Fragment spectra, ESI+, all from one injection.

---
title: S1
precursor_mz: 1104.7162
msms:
  - [282.2773, 5]
  - [300.2874, 7]
  - [664.6220, 8]
  - [680.6514, 5]
  - [682.6331, 100]
  - [683.6340, 46]
  - [684.6443, 13, "C42H87NO3P+"]
Call: Tentatively MIPC-D (C24), CCCCCCCCCCCCCCCCCCCCCC(O)C(O)C(=O)NC(COP(=O)(O)OC1C(O)C(O)C(O)C(O)C1OC1OC(CO)C(O)C(O)C1O)C(O)C(O)CCCCCCCCCCCCCC or a related isomer (C54H106NO19P, [M+H]+). RT = 7.2 min.
Ranked candidates for C54H106NO19P [M+H]+: MIPC-D (C24), CCCCCCCCCCCCCCCCCCCCCC(O)C(O)C(=O)NC(COP(=O)(O)OC1C(O)C(O)C(O)C(O)C1OC1OC(CO)C(O)C(O)C1O)C(O)C(O)CCCCCCCCCCCCCC, p=0.17; not listed, p=0.83

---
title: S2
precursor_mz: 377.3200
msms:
  - [102.0938, 31]
  - [103.0967, 6]
  - [105.0727, 4]
  - [109.1028, 6]
  - [111.1199, 5]
  - [123.1181, 24, "C9H15+"]
  - [128.1051, 6]
  - [135.1204, 16]
  - [142.0777, 12, "C11H10+•"]
  - [149.1331, 13, "C11H17+"]
  - [157.1016, 100, "C12H13+"]
  - [158.1080, 9]
  - [159.1176, 58, "C12H15+"]
  - [171.1153, 7]
  - [183.1190, 5]
  - [195.1187, 5, "C15H15+"]
  - [198.1333, 4]
  - [202.1041, 6]
  - [211.1520, 13]
  - [223.1499, 4, "C17H19+"]
  - [235.1428, 7]
  - [237.1632, 10, "C18H21+"]
  - [249.1603, 5]
  - [250.1692, 6]
  - [251.1772, 9]
  - [252.1844, 5]
  - [253.1895, 6]
  - [302.1925, 12]
  - [303.1940, 4]
  - [311.2912, 49]
  - [312.2943, 5]
  - [368.3551, 17]
  - [369.3575, 8]
  - [375.2291, 5]
  - [375.3014, 11]
  - [377.3202, 43, "C28H41+ precursor"]
Call: Ion formula probably C28H41+. A better scan would help confirm this. RT = 7.2 min

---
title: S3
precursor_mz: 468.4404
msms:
  - [102.0930, 16]
  - [311.2937, 70, "C20H39O2+"]
  - [312.2972, 17]
  - [328.3216, 13, "C20H42NO2+"]
  - [329.3243, 4]
  - [368.3522, 100, "C23H46NO2+"]
  - [369.3557, 26]
  - [468.4408, 34, "C29H58NO3+ precursor"]
Call: Tentatively CCCCCCCCCCCCCCCCCC(=O)OCCN1C(C)(C)CC(O)CC1(C)C or a related isomer (C29H57NO3, [M+H]+). Class: Fatty Acyls. RT = 7.2 min.
Ranked candidates for C29H57NO3 [M+H]+: CCCCCCCCCCCCCCCCCC(=O)OCCN1C(C)(C)CC(O)CC1(C)C, p=0.63; not listed, p=0.37

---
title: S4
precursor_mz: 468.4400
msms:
  - [102.0931, 13]
  - [311.2941, 67, "C20H39O2+"]
  - [312.2969, 14]
  - [328.3223, 15, "C20H42NO2+"]
  - [368.3520, 100, "C23H46NO2+"]
  - [369.3546, 22]
  - [468.4390, 37, "C29H58NO3+ precursor"]
Call: Tentatively CCCCCCCCCCCCCCCCCC(=O)OCCN1C(C)(C)CC(O)CC1(C)C or a related isomer (C29H57NO3, [M+H]+). Class: Fatty Acyls. RT = 7.3 min.
Ranked candidates for C29H57NO3 [M+H]+: CCCCCCCCCCCCCCCCCC(=O)OCCN1C(C)(C)CC(O)CC1(C)C, p=0.63; not listed, p=0.37

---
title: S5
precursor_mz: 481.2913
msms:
  - [355.2235, 61, "C21H32NaO3+"]
  - [356.2268, 13]
  - [481.2920, 100, "C28H42NaO5+ precursor"]
Call: C28H42NaO5+; most likely C28H42O5 as [M+Na]+. No structure assigned. A better scan would help confirm this. RT = 7.3 min.
Ranked candidates for C28H42O5 [M+Na]+: Chaxine B, CC(C)C(C)C=CC(C)C1CCC2C(=CC(=O)OC3(C)CCC(O)CC3=O)C(=O)CCC21C, p=0.29; not listed, p=0.71

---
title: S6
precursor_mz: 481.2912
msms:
  - [355.2236, 66, "C21H32NaO3+"]
  - [356.2273, 15]
  - [481.2917, 100, "C28H42NaO5+ precursor"]
Call: C28H42NaO5+; most likely C28H42O5 as [M+Na]+. No structure assigned. A better scan would help confirm this. RT = 7.3 min.
Ranked candidates for C28H42O5 [M+Na]+: Chaxine B, CC(C)C(C)C=CC(C)C1CCC2C(=CC(=O)OC3(C)CCC(O)CC3=O)C(=O)CCC21C, p=0.29; not listed, p=0.71

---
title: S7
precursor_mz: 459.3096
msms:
  - [107.0858, 12, "C8H11+"]
  - [109.1015, 8, "C8H13+"]
  - [121.1006, 11, "C9H13+"]
  - [123.1192, 8]
  - [125.1318, 6]
  - [133.1012, 7, "C10H13+"]
  - [135.0811, 4, "C9H11O+"]
  - [135.1165, 11, "C10H15+"]
  - [145.1011, 12, "C11H13+"]
  - [147.1176, 11, "C11H15+"]
  - [149.1335, 100, "C11H17+"]
  - [150.1371, 11]
  - [157.1021, 6, "C12H13+"]
  - [159.1175, 6, "C12H15+"]
  - [163.1128, 7, "C11H15O+"]
  - [163.1470, 14]
  - [164.1495, 4]
  - [173.0977, 14, "C12H13O+"]
  - [177.0921, 6, "C11H13O2+"]
  - [185.1329, 11, "C14H17+"]
  - [189.0923, 6, "C12H13O2+"]
  - [191.1075, 44, "C12H15O2+"]
  - [199.1489, 14, "C15H19+"]
  - [201.1301, 5]
  - [203.1424, 4, "C14H19O+"]
  - [219.2111, 34, "C16H27+"]
  - [220.2160, 5]
  - [227.1397, 10]
  - [231.1383, 12, "C15H19O2+"]
  - [233.1540, 5, "C15H21O2+"]
  - [245.1546, 28, "C16H21O2+"]
  - [246.1570, 5]
  - [315.2313, 80, "C21H31O2+"]
  - [316.2350, 15]
  - [457.3459, 6]
Call: C28H43O5+; most likely C28H42O5 as [M+H]+. No structure assigned. RT = 7.3 min.
Ranked candidates for C28H42O5 [M+H]+: Chaxine B, CC(C)C(C)C=CC(C)C1CCC2C(=CC(=O)OC3(C)CCC(O)CC3=O)C(=O)CCC21C, p=0.19; not listed, p=0.81

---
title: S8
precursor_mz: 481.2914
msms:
  - [355.2243, 93, "C21H32NaO3+"]
  - [356.2278, 20]
  - [357.2387, 14]
  - [481.2917, 100, "C28H42NaO5+ precursor"]
Call: C28H42NaO5+; most likely C28H42O5 as [M+Na]+. No structure assigned. Class: Prenol lipids. RT = 7.4 min.
Ranked candidates for C28H42O5 [M+Na]+: Chaxine B, CC(C)C(C)C=CC(C)C1CCC2C(=CC(=O)OC3(C)CCC(O)CC3=O)C(=O)CCC21C, p=0.30; CC(C)C(C)C=CC(C)C1CCC2C(=CC(=O)OC3CCC(C)(O)C(=O)C3)C(=O)CCC21C, p=0.05; not listed, p=0.65

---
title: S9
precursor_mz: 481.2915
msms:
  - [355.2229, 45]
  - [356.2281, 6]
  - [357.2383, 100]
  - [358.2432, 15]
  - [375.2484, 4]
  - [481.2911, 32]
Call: Ion formula probably C28H42NaO5+. A better scan would help confirm this. RT = 7.4 min

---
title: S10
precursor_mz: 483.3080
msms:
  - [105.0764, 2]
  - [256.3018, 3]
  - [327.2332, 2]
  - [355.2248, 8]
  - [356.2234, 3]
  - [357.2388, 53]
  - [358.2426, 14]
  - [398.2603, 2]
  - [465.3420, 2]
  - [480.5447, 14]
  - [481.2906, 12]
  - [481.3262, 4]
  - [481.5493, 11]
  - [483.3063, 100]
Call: Ion formula probably C28H44NaO5+. A better scan would help confirm this. RT = 7.5 min

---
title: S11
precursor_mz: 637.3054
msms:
  - [147.1170, 16, "C11H15+"]
  - [227.0429, 4]
  - [239.0485, 18]
  - [283.1151, 4]
  - [295.1172, 7]
  - [312.3539, 6]
  - [337.0237, 56]
  - [393.0864, 46, "C15H23O8P2+"]
  - [394.0893, 9]
  - [469.1218, 10, "C21H27O8P2+"]
  - [470.1202, 7]
  - [525.1814, 58, "C25H35O8P2+"]
  - [526.1821, 21]
  - [527.1764, 4]
  - [581.1016, 4]
  - [581.2441, 100, "C29H43O8P2+ loss of C4H8"]
  - [582.2452, 46]
  - [583.2581, 13, "C29H45O8P2+ loss of C4H6"]
  - [634.4894, 5]
  - [637.3039, 20, "C33H51O8P2+ precursor"]
Call: Ion formula probably C33H51O8P2+. RT = 7.6 min.
Ranked candidates for C33H50O8P2 [M+H]+: CC(C)(C)c1ccc(OP2(=O)OCC3(CO2)COP(=O)(Oc2ccc(C(C)(C)C)cc2C(C)(C)C)OC3)c(C(C)(C)C)c1, p=0.47; not listed, p=0.53

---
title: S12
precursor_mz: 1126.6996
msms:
  - [283.0174, 65]
  - [284.0178, 4]
  - [285.0233, 5]
  - [445.0723, 100]
  - [446.0763, 21]
  - [447.0691, 6]
  - [704.5511, 5]
  - [704.6122, 20]
  - [705.6154, 11, "C41H86O6P+"]
  - [706.6469, 5]
  - [964.6485, 20, "C48H96NNaO14P+"]
  - [965.6349, 10]
  - [966.6663, 5]
  - [1126.7045, 27, "C54H106NNaO19P+ precursor"]
Call: Ion formula probably C54H106NNaO19P+. A better scan would help confirm this. RT = 7.6 min.
Ranked candidates for C54H106NO19P [M+Na]+: MIPC-D (C24), CCCCCCCCCCCCCCCCCCCCCC(O)C(O)C(=O)NC(COP(=O)(O)OC1C(O)C(O)C(O)C(O)C1OC1OC(CO)C(O)C(O)C1O)C(O)C(O)CCCCCCCCCCCCCC, p=0.16; not listed, p=0.84

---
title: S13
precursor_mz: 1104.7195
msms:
  - [282.2791, 5, "C18H36NO+"]
  - [300.2896, 6, "C18H38NO2+"]
  - [664.6196, 11]
  - [680.6613, 7]
  - [682.6343, 100, "C42H84NO5+"]
  - [683.6360, 44]
  - [684.6438, 14, "C42H87NO3P+"]
Call: Tentatively MIPC-D (C24), CCCCCCCCCCCCCCCCCCCCCC(O)C(O)C(=O)NC(COP(=O)(O)OC1C(O)C(O)C(O)C(O)C1OC1OC(CO)C(O)C(O)C1O)C(O)C(O)CCCCCCCCCCCCCC or a related isomer (C54H106NO19P, [M+H]+). RT = 7.7 min.
Ranked candidates for C54H106NO19P [M+H]+: MIPC-D (C24), CCCCCCCCCCCCCCCCCCCCCC(O)C(O)C(=O)NC(COP(=O)(O)OC1C(O)C(O)C(O)C(O)C1OC1OC(CO)C(O)C(O)C1O)C(O)C(O)CCCCCCCCCCCCCC, p=0.17; not listed, p=0.83

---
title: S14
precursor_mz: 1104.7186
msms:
  - [282.2817, 5, "C18H36NO+"]
  - [300.2872, 8]
  - [664.6230, 6, "C42H82NO4+"]
  - [680.6517, 5]
  - [681.6570, 4]
  - [682.6326, 100]
  - [683.6368, 44]
  - [684.6346, 11]
Call: Tentatively MIPC-D (C24), CCCCCCCCCCCCCCCCCCCCCC(O)C(O)C(=O)NC(COP(=O)(O)OC1C(O)C(O)C(O)C(O)C1OC1OC(CO)C(O)C(O)C1O)C(O)C(O)CCCCCCCCCCCCCC or a related isomer (C54H106NO19P, [M+H]+). RT = 7.8 min.
Ranked candidates for C54H106NO19P [M+H]+: MIPC-D (C24), CCCCCCCCCCCCCCCCCCCCCC(O)C(O)C(=O)NC(COP(=O)(O)OC1C(O)C(O)C(O)C(O)C1OC1OC(CO)C(O)C(O)C1O)C(O)C(O)CCCCCCCCCCCCCC, p=0.17; not listed, p=0.83

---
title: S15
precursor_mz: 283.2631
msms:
  - [95.0859, 9, "C7H11+"]
  - [97.0681, 27]
  - [97.1015, 47, "C7H13+"]
  - [102.0931, 22]
  - [107.0860, 66, "C8H11+"]
  - [108.0909, 15]
  - [109.1039, 48]
  - [111.0830, 41]
  - [111.1176, 21, "C8H15+"]
  - [121.1019, 76, "C9H13+"]
  - [122.1041, 17]
  - [123.1160, 12]
  - [125.0966, 10, "C8H13O+"]
  - [127.1116, 8, "C8H15O+"]
  - [135.1181, 100, "C10H15+"]
  - [136.1340, 8]
  - [139.1123, 43, "C9H15O+"]
  - [144.1436, 9]
  - [149.1317, 51]
  - [150.1355, 12]
  - [153.1286, 31, "C10H17O+"]
  - [158.1555, 11]
  - [163.1465, 25]
  - [167.1447, 13, "C11H19O+"]
  - [177.1657, 24]
  - [181.1600, 8, "C12H21O+"]
  - [183.1745, 7, "C12H23O+"]
  - [186.1888, 7]
  - [191.1784, 20]
  - [195.1735, 16]
  - [200.2030, 8]
  - [205.1927, 10]
  - [206.1993, 8]
  - [247.2429, 12, "C18H31+ loss of 2 H2O"]
  - [248.2437, 7]
  - [265.2531, 8, "C18H33O+ loss of H2O"]
Call: Composition C18H35O2+; not identified further. A better scan would help confirm this. RT = 7.8 min

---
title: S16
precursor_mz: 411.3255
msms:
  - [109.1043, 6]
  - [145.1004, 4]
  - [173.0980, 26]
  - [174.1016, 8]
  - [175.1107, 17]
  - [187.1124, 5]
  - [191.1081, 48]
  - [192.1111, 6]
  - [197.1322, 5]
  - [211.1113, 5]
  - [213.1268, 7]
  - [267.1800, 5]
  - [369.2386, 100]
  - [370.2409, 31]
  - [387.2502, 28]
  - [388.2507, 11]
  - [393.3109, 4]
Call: Ion formula probably C28H43O2+. A better scan would help confirm this. Some main peaks are unassigned, so the spectrum may be mixed. RT = 7.8 min

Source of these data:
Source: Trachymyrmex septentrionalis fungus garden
MS platform: maXis
Study design: Fungus garden of the leafcutter-like ant Trachymyrmex septentrionalis was deconstructed into fungus garden samples, corn flour substrate, ant trash and ants. Extracts were profiled by LC-MS/MS to map the chemistry of each component.
This injection: extract: dichloromethane:methanol 2:1; method: C18 reversed phase, ESI positive, maXis Q-TOF; material: fungus garden
Title: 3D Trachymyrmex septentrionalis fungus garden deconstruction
